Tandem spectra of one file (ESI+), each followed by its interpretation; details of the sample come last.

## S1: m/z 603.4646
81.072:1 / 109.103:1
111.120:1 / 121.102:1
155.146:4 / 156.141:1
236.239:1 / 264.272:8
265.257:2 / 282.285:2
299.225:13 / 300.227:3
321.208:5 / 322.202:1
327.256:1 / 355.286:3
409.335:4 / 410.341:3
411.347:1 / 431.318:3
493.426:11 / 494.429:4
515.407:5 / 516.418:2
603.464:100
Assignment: Tentative composition C35H64NaO6+. Elutes at 713 s.

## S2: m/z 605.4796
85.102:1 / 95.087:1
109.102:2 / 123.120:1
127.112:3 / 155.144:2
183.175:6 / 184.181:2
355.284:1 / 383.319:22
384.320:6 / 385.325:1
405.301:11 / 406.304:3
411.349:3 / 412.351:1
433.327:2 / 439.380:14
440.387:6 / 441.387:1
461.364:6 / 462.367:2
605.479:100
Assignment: C35H66NaO6+; most likely C35H66O6 as [M+Na]+. No structure assigned. A better scan would help confirm this. Elutes at 739 s.

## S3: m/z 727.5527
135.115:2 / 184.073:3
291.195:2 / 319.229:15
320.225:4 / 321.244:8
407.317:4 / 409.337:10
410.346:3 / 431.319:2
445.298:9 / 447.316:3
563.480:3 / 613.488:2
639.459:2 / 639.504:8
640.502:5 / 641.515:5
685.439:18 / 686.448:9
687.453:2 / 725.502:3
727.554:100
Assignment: Tentative composition C43H76NaO7+. A better scan would help confirm this. Elutes at 714 s.

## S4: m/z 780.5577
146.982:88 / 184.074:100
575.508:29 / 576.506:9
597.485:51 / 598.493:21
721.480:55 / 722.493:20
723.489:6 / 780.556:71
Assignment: Neutral losses: C3H9N to 721.480. A weak lead: PC 36:5, C44H78NO8P, [M+H]+. Elutes at 732 s.

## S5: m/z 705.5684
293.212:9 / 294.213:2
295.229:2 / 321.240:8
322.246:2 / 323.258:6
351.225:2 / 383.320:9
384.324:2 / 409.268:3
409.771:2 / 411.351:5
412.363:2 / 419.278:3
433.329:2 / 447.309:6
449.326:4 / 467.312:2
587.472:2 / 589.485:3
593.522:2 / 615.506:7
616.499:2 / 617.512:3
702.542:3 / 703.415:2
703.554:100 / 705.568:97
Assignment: Tentative composition C41H78NaO7+. A better scan would help confirm this. Elutes at 735 s.

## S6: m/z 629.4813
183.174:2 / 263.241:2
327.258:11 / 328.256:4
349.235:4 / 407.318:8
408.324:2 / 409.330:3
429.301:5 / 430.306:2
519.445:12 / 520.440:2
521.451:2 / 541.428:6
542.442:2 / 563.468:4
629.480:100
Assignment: Peaks explained: 519.445 C33H59O4+, 407.318 C25H43O4+. Tentative composition C37H66NaO6+. Elutes at 715 s.

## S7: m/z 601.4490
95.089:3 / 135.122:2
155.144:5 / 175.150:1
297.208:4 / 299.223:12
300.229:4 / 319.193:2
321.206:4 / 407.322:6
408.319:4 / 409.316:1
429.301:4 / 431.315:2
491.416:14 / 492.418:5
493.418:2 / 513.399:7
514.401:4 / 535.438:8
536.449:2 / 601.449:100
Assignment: The ion is C35H62NaO6+. Elutes at 684 s.

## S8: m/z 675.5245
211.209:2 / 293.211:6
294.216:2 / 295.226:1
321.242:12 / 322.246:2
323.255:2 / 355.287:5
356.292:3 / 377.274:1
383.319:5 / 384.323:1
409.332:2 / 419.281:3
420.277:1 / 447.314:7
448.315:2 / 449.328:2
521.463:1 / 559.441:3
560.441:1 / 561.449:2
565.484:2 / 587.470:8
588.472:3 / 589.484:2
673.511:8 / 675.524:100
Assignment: No annotation. Elutes at 697 s.

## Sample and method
Source given for the study: food metagenome
Acquired on: maXis
Extract: ethanol
Material: food and beverage
Method: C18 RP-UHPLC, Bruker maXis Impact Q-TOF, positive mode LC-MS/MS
Study: Global Foodomics dataset 3500
MassIVE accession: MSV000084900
